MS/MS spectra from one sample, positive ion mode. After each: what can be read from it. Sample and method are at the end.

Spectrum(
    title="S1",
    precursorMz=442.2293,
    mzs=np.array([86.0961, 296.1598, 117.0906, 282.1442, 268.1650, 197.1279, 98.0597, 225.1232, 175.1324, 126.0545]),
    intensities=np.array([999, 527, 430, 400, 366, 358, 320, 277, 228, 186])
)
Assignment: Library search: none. No formula scored well. Retention time: 294 s. CE 35.

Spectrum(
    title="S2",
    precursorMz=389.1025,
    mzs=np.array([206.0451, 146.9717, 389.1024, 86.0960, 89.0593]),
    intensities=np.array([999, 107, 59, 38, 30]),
    label=["C5H13NNaO4S+ (C5H13NO4S lost)", "", "C10H26N2NaO8S2+ precursor", "", ""]
)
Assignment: [2M+Na]+ of C5H13NO4S; best candidate, uncertain: choline sulfate, C[N+](C)(C)CCOS(=O)(=O)[O-]. Another ion of the same compound would help confirm this. Estimated probability 0.68. Retention time: 295 s. CE 35.

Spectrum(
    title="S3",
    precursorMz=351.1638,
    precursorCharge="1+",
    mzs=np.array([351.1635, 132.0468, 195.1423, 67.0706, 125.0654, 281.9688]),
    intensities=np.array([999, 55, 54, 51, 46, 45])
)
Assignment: Composition C14H24N4NaO5+; not identified further. Another ion of the same compound would help confirm this. Retention time: 295 s. CE 35.

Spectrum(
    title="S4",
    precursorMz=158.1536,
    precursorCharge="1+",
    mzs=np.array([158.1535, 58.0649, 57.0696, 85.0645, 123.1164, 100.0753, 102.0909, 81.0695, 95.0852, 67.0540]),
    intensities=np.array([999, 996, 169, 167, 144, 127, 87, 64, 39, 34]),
    label=["C9H20NO+ precursor", "C3H8N+ (C6H12O lost)", "C4H9+ (C5H11NO lost)", "C5H9O+ (C4H11N lost)", "C9H15+ (H2O + NH3 lost)", "C5H10NO+ (C4H10 lost)", "C5H12NO+ (C4H8 lost)", "C6H9+ (C3H11NO lost)", "", ""]
)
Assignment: [M+H]+ of C9H19NO, probably 2,2,6,6-Tetramethyl-4-piperidinol, CC1(C)CC(O)CC(C)(C)N1. Estimated probability 0.75. Retention time: 297 s. CE 35.
Structure candidates for C9H19NO [M+H]+, most likely first: 2,2,6,6-Tetramethyl-4-piperidinol, CC1(C)CC(O)CC(C)(C)N1, p=0.75; none of these, p=0.25

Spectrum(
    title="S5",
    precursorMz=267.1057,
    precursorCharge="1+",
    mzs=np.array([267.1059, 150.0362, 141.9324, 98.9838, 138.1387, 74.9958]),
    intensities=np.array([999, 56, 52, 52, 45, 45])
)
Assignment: Composition C9H16N4NaO4+; not identified further. Another ion of the same compound would help confirm this. Retention time: 297 s. CE 35.

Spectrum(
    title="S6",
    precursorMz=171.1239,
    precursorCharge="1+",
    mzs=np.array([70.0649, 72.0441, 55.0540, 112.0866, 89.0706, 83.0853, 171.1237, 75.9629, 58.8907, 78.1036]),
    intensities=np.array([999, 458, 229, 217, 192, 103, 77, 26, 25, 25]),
    label=["C4H8N+ (C3H7N3O lost)", "C3H6NO+ (C4H9N3 lost)", "C4H7+ (C3H8N4O lost)", "C5H10N3+ (C2H5NO lost)", "C3H9N2O+ (C4H6N2 lost)", "", "C7H15N4O+ precursor", "", "", ""]
)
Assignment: Ion C7H15N4O+, likely [M+H]+ of C7H14N4O; structure open. Estimated probability 0.76. The spectrum may be mixed. Retention time: 298 s. CE 35.
Structure candidates for C7H14N4O [M+H]+, most likely first: CC(=O)NC1CCCN1C(=N)N (in silico), p=0.14; CC(=O)NCCC1CN=C(N)N1, p=0.06; CNC(=O)C1CCCN1C(=N)N (in silico), p=0.03; N=C(N)N1CCCC1CC(N)=O (in silico), p=0.03; none of these, p=0.74

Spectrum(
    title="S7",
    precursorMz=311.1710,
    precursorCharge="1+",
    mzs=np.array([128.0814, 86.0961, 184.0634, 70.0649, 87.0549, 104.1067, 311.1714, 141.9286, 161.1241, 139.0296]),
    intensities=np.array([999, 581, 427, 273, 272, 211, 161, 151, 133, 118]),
    label=["C5H10N3O+ (C9H13NO3 lost)", "C5H12N+", "C11H8N2O+•", "C4H8N+", "C3H7N2O+", "C5H14NO+", "C14H23N4O4+ precursor", "", "", ""]
)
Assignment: Best ion formula, uncertain: C14H23N4O4+. A better scan would help confirm this. Estimated probability 0.81. Retention time: 298 s. CE 35.

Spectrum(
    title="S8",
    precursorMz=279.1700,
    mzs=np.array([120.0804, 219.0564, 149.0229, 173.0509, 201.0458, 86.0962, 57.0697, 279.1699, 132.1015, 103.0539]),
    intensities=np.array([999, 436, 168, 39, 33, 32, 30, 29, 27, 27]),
    label=["C8H10N+ (C7H13NO3 lost)", "", "C8H5O3+ (C7H18N2 lost)", "", "", "", "", "C15H23N2O3+ precursor", "", ""]
)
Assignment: Best ion formula, uncertain: C15H23N2O3+. Estimated probability 0.66. The spectrum may be mixed. Retention time: 298 s. CE 35.

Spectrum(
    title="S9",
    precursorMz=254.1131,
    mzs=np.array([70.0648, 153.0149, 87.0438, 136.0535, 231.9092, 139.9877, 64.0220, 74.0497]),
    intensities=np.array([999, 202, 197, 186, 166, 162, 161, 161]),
    label=["C4H8N+ (C7H8N2O4 lost)", "", "C4H7O2+ (C7H9N3O2 lost)", "", "", "", "", ""]
)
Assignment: Best ion formula, uncertain: C11H16N3O4+. Estimated probability 0.73. Retention time: 299 s. CE 35.

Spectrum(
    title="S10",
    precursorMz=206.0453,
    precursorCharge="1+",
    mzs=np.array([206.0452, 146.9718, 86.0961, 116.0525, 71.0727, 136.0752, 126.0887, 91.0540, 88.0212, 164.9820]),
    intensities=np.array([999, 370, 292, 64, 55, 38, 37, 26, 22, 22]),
    label=["C5H13NNaO4S+ precursor", "C2H4NaO4S+ (C3H9N lost)", "C5H12N+ (HNaO4S lost)", "", "", "", "C5H13NNaO+ (SO3 lost)", "", "C3H6NS+ (C2H7NaO4 lost)", ""]
)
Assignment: [M+Na]+ of C5H13NO4S, probably choline sulfate, C[N+](C)(C)CCOS(=O)(=O)[O-]. Estimated probability 0.78. Retention time: 299 s. CE 35.
Structure candidates for C5H13NO4S [M+Na]+, most likely first: choline sulfate, C[N+](C)(C)CCOS(=O)(=O)[O-], p=0.78; none of these, p=0.22

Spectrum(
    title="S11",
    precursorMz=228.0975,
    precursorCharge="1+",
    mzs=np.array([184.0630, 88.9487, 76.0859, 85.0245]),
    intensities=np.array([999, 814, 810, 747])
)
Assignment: Best ion formula, uncertain: C9H14N3O4+. Retention time: 300 s. CE 35.

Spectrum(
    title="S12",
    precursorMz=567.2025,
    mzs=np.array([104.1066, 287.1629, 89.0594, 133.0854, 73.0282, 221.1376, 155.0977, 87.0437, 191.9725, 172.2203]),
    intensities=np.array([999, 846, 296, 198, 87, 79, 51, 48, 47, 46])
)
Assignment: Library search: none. No formula scored well. The spectrum may be mixed. Retention time: 300 s. CE 35.

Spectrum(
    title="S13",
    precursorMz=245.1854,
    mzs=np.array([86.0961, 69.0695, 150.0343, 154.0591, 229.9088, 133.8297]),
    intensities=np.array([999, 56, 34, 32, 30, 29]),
    label=["C5H12N+ (C7H13NO3 lost)", "C5H9+ (C7H16N2O3 lost)", "", "", "", ""]
)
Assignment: Ion C12H25N2O3+, likely [M+H]+ of C12H24N2O3; structure open. Estimated probability 0.71. Retention time: 300 s. CE 35.
Structure candidates for C12H24N2O3 [M+H]+, most likely first: H-Leu-Ile-OH, CCC(C)C(NC(=O)C(N)CC(C)C)C(=O)O, p=0.19; Leucylleucine, CC(C)CC(N)C(=O)NC(CC(C)C)C(=O)O, p=0.06; H-Ile-Leu-OH, CCC(C)C(N)C(=O)NC(CC(C)C)C(=O)O, p=0.05; 2-(2-aminohexanoylamino)-3-methylpentanoic acid, CCCCC(N)C(=O)NC(C(=O)O)C(C)CC (in silico), p=0.03; none of these, p=0.67

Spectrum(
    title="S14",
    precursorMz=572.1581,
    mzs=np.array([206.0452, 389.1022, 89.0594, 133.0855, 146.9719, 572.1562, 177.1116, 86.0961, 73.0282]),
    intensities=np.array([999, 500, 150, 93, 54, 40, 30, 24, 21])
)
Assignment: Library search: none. No formula scored well. Retention time: 300 s. CE 35.

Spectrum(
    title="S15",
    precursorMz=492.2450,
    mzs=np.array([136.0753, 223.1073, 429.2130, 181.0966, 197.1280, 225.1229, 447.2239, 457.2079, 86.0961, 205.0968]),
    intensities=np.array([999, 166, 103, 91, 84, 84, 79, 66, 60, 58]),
    label=["C8H10NO+", "C11H15N2O3+", "", "C9H13N2O2+", "C10H17N2O2+", "C11H17N2O3+", "", "C23H29N4O6+ (H2O + NH3 lost)", "C5H12N+", "C11H13N2O2+"]
)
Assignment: Ion C23H34N5O7+, likely [M+H]+ of C23H33N5O7; structure open. Likely class: Polypeptides. Estimated probability 0.90. Retention time: 301 s. CE 35.
Structure candidates for C23H33N5O7 [M+H]+, most likely first: CC(C)CC(NC(=O)C1CCC(=O)N1)C(=O)NC(CO)C(=O)NC(Cc1ccc(O)cc1)C(N)=O (in silico), p=0.14; none of these, p=0.86

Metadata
Sample origin: Homo sapiens
Mass spectrometer: Obitrap ID-X Tribrid
Material: tibial bone
Time: 790 days post-mortem
Decomposition stage: Skeletonised
Clinical group: deceased body donor
Method: HILIC, positive ESI, metabolomics
Project: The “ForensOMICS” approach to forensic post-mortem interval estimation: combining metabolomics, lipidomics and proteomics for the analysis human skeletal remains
